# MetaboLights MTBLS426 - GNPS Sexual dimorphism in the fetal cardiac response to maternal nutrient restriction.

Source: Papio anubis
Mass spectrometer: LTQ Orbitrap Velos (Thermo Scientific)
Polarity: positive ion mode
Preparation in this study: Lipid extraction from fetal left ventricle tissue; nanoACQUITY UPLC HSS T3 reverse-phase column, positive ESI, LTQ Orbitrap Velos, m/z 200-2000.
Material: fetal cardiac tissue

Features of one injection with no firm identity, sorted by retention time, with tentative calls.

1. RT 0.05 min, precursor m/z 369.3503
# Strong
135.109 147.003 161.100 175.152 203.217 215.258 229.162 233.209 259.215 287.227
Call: Composition C27H45+; not identified further. This scan alone may not settle the call. Some main peaks are unassigned, so the spectrum may be mixed.

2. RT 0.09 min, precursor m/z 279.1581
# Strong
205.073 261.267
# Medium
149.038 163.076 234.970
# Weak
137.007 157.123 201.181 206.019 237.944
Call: Composition C16H23O4+; not identified further. This scan alone may not settle the call. Some main peaks are unassigned, so the spectrum may be mixed.

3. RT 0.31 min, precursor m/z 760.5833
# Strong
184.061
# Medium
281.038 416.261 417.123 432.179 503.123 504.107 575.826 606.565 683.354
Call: Probably PC 34:1, C42H83NO8P, as [M]+.

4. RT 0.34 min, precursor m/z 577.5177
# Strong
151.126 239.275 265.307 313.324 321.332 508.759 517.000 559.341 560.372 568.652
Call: Tentative composition C37H69O4+. This scan alone may not settle the call. Some main peaks are unassigned, so the spectrum may be mixed.

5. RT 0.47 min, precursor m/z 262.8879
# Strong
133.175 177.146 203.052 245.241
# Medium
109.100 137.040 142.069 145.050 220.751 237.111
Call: Reads as inorganic or metal-containing ion. This scan alone may not settle the call.

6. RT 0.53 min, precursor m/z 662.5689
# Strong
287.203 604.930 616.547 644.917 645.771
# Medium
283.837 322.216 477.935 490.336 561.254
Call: Reads as inorganic or metal-containing ion.

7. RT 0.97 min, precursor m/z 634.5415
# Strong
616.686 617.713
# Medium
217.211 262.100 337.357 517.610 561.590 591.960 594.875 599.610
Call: Reads as inorganic or metal-containing ion.

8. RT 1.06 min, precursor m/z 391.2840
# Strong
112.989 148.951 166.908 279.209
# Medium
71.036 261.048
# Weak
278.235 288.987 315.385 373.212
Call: Tentative composition C24H39O4+. Some main peaks are unassigned, so the spectrum may be mixed.

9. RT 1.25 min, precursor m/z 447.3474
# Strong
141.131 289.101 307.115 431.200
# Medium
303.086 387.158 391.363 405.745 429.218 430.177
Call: Tentative composition C28H47O4+. This scan alone may not settle the call. Some main peaks are unassigned, so the spectrum may be mixed.

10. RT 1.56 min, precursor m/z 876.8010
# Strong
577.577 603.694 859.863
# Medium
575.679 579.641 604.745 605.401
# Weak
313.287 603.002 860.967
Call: Tentative composition C55H106NO6+.

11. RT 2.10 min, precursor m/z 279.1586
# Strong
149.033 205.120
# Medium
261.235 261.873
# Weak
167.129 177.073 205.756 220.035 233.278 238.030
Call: Tentative composition C16H23O4+. Some main peaks are unassigned, so the spectrum may be mixed.

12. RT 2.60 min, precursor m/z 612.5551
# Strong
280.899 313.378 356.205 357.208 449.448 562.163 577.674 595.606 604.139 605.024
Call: Tentative composition C37H74NO5+. Some main peaks are unassigned, so the spectrum may be mixed.

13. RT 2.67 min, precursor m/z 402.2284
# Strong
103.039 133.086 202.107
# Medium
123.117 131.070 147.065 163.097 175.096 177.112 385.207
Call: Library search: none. Candidate ion formulas, none certain: C20H36NO5S+ (score 0.22, explains 93%); C23H32NO5+ (score 0.14, explains 90%). Fragments with one fitting formula: 123.117 C9H15+, 103.039 C4H7O3+.

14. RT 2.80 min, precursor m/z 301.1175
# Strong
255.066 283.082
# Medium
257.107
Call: Tentative composition C16H17N2O4+.
Possible structures for C16H16N2O4 [M+H]+ (probability): NPPB, O=C(O)c1cc([N+](=O)[O-])ccc1NCCCc1ccccc1 (0.10); something else (0.90)

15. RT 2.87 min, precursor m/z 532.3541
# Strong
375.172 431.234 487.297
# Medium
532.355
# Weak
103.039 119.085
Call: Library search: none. Candidate ion formulas, none certain: C31H51NO4P+ (score 0.27, explains 100%). Neutral losses: C2H7N to 487.297.

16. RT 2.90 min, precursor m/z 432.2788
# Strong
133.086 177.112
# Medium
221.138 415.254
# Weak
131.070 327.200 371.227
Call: Tentatively Nonaethylene glycol, OCCOCCOCCOCCOCCOCCOCCOCCOCCO (C18H38O10, [M+NH4]+).
Possible structures for C18H38O10 [M+NH4]+ (probability): Nonaethylene glycol, OCCOCCOCCOCCOCCOCCOCCOCCOCCO (0.69); something else (0.31)

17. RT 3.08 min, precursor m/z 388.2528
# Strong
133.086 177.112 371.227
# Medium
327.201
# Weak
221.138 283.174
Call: Tentatively Octaethylene glycol, OCCOCCOCCOCCOCCOCCOCCOCCO (C16H34O9, [M+NH4]+).
Possible structures for C16H34O9 [M+NH4]+ (probability): Octaethylene glycol, OCCOCCOCCOCCOCCOCCOCCOCCO (0.69); something else (0.31)

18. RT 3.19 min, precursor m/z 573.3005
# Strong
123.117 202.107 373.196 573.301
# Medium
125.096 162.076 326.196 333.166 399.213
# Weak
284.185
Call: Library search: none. Candidate ion formulas, none certain: C27H45N2O11+ (score 0.11, explains 100%). Fragments with one fitting formula: 123.117 C9H15+.

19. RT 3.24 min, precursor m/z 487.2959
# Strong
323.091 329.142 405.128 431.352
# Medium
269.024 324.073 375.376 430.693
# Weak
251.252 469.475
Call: Tentative composition C29H44O4P+. This scan alone may not settle the call. Some main peaks are unassigned, so the spectrum may be mixed.

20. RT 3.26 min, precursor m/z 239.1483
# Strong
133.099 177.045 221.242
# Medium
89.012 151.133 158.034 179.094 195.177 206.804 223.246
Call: Composition C10H23O6+; not identified further. This scan alone may not settle the call. Some main peaks are unassigned, so the spectrum may be mixed.

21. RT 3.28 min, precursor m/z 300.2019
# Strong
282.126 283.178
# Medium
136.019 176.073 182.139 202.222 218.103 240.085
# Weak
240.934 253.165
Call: Tentative composition C12H30NO7+. This scan alone may not settle the call.

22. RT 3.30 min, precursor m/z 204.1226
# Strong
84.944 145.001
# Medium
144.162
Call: Composition C9H18NO4+; not identified further. Some main peaks are unassigned, so the spectrum may be mixed.

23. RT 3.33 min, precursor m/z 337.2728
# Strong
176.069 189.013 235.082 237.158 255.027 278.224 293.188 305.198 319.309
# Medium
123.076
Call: Tentative composition C21H37O3+. Some main peaks are unassigned, so the spectrum may be mixed.

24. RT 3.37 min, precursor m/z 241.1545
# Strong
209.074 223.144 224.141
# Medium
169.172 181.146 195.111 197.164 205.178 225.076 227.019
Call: Tentative composition C12H21N2O3+. Some main peaks are unassigned, so the spectrum may be mixed.

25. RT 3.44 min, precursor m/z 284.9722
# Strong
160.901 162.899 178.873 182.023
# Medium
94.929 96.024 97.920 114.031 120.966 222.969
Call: Reads as inorganic or metal-containing ion.

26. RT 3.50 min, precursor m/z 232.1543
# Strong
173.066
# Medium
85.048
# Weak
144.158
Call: Tentative composition C11H22NO4+. This scan alone may not settle the call. Some main peaks are unassigned, so the spectrum may be mixed.

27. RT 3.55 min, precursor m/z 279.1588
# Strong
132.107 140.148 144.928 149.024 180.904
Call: Likely formula C16H22O4 ([M+H]+, ion C16H23O4+).

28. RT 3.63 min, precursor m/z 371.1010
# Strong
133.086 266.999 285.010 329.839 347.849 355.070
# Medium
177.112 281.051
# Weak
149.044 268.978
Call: Reads as siloxane background ion.

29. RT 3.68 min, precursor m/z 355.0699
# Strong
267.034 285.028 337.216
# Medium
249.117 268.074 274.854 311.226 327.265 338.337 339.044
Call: Reads as siloxane background ion. This scan alone may not settle the call.

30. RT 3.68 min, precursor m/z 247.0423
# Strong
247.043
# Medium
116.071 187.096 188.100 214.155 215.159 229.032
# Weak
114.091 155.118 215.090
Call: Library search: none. Formula: undetermined. Neutral losses: H2O to 229.032.

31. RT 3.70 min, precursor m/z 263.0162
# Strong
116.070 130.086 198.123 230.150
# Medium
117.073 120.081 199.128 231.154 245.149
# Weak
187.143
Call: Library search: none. Formula: undetermined.

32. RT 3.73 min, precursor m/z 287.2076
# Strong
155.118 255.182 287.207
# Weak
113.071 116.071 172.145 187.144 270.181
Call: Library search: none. Candidate ion formulas, none certain: C13H27N4O3+ (score 0.89, explains 100%). Top candidate: [M+H]+ of C13H26N4O3. Neutral losses: CH4O to 255.182. Fragments with one fitting formula: 116.071 C5H10NO2+, 113.071 C5H9N2O+.

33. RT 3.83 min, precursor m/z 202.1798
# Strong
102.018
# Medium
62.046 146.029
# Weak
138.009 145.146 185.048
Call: Composition C11H24NO2+; not identified further. Some main peaks are unassigned, so the spectrum may be mixed.

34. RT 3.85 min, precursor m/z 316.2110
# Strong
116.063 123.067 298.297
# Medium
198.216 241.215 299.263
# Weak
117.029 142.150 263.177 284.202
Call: Composition C16H30NO5+; not identified further. This scan alone may not settle the call.
